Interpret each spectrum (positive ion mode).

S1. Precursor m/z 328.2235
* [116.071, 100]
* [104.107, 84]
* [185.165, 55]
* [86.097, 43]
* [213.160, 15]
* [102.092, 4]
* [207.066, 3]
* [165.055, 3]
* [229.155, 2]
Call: Likely formula C16H29N3O4 ([M+H]+, ion C16H30N3O4+). Class: Carboxylic acids and derivatives. Retention time: 2.6 min.
Candidates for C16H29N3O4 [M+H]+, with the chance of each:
Val-Leu-Pro, CC(C)CC(NC(=O)C(N)C(C)C)C(=O)N1CCCC1C(=O)O, p=0.25
Val-Ile-Pro, CCC(C)C(NC(=O)C(N)C(C)C)C(=O)N1CCCC1C(=O)O, p=0.10
other, p=0.65

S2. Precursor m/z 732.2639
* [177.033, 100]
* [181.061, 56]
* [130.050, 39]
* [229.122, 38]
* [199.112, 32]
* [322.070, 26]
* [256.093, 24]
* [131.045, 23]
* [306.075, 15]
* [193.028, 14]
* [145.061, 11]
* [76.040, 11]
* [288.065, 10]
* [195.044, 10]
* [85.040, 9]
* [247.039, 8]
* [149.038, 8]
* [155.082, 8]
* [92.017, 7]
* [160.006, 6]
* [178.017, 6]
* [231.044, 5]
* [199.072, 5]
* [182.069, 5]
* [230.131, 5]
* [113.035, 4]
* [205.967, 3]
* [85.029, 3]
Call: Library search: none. No formula scored well. Low-mass fragments fit 155.082 C7H11N2O2+, 145.061 C5H9N2O3+, 130.050 C5H8NO3+, 85.040 C3H5N2O+, 76.040 C2H6NO2+. Retention time: 2.8 min.

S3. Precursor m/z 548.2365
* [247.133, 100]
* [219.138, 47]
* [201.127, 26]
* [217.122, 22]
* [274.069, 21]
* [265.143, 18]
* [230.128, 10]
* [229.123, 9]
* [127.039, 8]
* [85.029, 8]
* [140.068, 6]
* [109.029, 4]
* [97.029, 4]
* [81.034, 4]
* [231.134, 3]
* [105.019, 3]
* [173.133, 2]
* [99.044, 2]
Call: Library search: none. No formula scored well. Low-mass fragments fit 127.039 C6H7O3+, 85.029 C4H5O2+. Retention time: 2.8 min.

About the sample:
Species: Stachytarpheta cayennensis
MS platform: Q Exactive
Run details: extract: methanol-water (4:1); material: plant; latitude and longitude as deposited: 21.63 N, 158.05 W; method: C18 reverse phase, positive mode, Q Exactive
Title: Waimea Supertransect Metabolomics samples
